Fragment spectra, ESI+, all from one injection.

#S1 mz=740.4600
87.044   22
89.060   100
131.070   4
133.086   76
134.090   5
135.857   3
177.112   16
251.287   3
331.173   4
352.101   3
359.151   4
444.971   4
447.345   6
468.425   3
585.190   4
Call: Small ions: 89.060 C4H9O2+, 87.044 C4H7O2+. Often a marker: 89.060 (polyethylene glycol unit); isomers are possible. Elutes at 299 s.

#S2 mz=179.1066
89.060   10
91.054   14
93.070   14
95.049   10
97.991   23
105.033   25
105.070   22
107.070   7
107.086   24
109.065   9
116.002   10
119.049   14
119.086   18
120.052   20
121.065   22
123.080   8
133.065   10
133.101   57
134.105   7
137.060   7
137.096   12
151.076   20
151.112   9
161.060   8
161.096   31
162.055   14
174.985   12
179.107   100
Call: Small ions: 133.101 C10H13+, 119.086 C9H11+, 107.086 C8H11+, 105.070 C8H9+, 93.070 C7H9+, 91.054 C7H7+. Often a marker: 91.054 (benzyl or tropylium); isomers are possible. Elutes at 300 s.

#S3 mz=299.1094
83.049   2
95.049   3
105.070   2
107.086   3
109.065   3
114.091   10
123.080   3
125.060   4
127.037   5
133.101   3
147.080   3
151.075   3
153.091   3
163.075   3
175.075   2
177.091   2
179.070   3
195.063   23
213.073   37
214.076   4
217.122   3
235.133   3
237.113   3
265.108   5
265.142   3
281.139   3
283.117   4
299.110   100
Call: Small ions: 133.101 C10H13+, 107.086 C8H11+, 105.070 C8H9+. Elutes at 300 s.

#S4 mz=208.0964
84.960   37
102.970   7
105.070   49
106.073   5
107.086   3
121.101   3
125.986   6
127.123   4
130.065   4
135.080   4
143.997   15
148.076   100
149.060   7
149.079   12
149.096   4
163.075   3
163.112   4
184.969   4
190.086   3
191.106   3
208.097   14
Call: Small ions: 105.070 C8H9+. Elutes at 301 s.

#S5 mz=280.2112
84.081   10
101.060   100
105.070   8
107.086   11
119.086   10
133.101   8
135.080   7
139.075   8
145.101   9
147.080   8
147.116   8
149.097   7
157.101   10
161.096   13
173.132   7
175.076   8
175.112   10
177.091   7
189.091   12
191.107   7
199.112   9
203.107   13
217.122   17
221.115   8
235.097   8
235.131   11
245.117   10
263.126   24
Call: Small ions: 133.101 C10H13+, 119.086 C9H11+, 107.086 C8H11+, 105.070 C8H9+, 84.081 C5H10N+. Elutes at 303 s.

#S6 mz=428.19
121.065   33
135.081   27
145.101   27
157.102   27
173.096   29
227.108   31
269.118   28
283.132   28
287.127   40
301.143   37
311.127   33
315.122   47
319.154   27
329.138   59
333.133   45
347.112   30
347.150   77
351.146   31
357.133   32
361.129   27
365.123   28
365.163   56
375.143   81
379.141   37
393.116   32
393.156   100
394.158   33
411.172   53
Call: Small ions: 157.102 C12H13+, 145.101 C11H13+. Elutes at 305 s.

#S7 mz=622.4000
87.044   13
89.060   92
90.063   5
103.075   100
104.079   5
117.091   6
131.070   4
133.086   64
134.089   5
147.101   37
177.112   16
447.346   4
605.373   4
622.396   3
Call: Small ions: 89.060 C4H9O2+, 87.044 C4H7O2+. Often a marker: 89.060 (polyethylene glycol unit); isomers are possible. Elutes at 305 s.

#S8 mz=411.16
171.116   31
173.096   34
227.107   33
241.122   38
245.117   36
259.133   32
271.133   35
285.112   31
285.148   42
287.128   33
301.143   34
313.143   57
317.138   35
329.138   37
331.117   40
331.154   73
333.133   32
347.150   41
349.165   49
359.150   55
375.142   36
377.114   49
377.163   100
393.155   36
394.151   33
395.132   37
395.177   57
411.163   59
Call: Likely calcium adduct ion: CaC15H33NO7S+. Estimated probability 0.55. Elutes at 306 s.

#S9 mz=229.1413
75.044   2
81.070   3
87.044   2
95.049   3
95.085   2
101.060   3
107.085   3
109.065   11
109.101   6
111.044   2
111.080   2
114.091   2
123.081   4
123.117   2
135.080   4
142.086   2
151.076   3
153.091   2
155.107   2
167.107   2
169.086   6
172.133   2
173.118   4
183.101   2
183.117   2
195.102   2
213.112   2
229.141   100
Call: Small ions: 107.085 C8H11+, 75.044 C3H7O2+. Elutes at 307 s.

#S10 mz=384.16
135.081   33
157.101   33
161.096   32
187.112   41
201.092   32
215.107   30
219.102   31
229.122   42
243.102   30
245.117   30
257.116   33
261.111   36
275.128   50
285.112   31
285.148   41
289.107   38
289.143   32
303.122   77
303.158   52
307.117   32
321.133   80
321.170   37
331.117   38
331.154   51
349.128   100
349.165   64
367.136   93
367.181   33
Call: Small ions: 157.101 C12H13+. Elutes at 308 s.

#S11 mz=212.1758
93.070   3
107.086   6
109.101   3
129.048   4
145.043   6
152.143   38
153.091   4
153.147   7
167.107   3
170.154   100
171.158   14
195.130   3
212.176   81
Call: Small ions: 152.143 C10H18N+, 107.086 C8H11+. Elutes at 308 s.

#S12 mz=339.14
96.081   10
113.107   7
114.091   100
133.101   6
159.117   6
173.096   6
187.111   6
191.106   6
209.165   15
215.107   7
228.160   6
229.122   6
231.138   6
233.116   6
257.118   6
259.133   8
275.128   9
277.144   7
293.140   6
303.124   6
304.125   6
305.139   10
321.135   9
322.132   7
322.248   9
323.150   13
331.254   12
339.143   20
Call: Small ions: 159.117 C12H15+, 133.101 C10H13+, 113.107 C6H13N2+, 96.081 C6H10N+. Elutes at 308 s.

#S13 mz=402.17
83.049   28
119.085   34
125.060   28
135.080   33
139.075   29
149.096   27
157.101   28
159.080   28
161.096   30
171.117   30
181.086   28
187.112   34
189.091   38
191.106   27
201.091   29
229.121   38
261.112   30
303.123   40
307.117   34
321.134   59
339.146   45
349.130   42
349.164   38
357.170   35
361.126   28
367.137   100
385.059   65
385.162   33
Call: Small ions: 171.117 C13H15+, 157.101 C12H13+, 119.085 C9H11+. Elutes at 309 s.

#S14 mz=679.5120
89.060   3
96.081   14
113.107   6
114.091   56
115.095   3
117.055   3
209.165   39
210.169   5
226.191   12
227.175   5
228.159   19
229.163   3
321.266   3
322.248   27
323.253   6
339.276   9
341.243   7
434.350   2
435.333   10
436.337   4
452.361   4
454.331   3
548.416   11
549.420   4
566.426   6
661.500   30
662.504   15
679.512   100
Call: Small ions: 117.055 C5H9O3+, 113.107 C6H13N2+, 96.081 C6H10N+. Elutes at 310 s.

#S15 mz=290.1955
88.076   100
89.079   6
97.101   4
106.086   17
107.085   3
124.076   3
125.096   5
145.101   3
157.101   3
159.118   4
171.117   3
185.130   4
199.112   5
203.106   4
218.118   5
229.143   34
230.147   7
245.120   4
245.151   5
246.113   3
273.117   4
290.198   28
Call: Small ions: 106.086 C4H12NO2+, 88.076 C4H10NO+. Elutes at 310 s.

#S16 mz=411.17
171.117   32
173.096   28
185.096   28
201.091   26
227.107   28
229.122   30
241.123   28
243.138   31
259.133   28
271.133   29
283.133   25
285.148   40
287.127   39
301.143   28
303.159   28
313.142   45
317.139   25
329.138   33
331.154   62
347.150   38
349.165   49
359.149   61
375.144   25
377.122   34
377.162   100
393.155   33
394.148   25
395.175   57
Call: Small ions: 171.117 C13H15+. Elutes at 312 s.

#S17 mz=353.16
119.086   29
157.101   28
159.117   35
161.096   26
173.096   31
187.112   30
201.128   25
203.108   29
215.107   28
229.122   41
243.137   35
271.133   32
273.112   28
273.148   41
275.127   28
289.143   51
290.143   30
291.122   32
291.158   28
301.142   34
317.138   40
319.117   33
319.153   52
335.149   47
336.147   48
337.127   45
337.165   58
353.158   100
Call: Likely calcium adduct ion: CaC12H29N2O7+. Estimated probability 0.67. Elutes at 312 s.

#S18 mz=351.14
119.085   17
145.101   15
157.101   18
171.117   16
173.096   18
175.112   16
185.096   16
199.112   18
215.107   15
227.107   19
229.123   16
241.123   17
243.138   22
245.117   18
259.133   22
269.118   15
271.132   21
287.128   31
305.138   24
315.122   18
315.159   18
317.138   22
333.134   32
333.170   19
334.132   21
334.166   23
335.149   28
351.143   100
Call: Likely calcium adduct ion: CaC16H27N2O2S+. Estimated probability 0.51. Elutes at 313 s.

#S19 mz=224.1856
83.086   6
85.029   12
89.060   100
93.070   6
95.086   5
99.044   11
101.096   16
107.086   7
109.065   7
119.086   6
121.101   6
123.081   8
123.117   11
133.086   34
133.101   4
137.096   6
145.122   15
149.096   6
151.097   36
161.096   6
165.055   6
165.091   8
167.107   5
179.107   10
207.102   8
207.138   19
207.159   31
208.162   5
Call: No annotation. Elutes at 313 s.

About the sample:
Source given for the study: environmental samples
Mass spectrometer: Q Exactive
Preparation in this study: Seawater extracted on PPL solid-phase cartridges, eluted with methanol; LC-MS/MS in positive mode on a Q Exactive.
Extract: PPL solid-phase extraction
Material: seawater dissolved organic matter
Method: positive mode
Study: Marine DOM Hawaii K-Bay Survey
Repository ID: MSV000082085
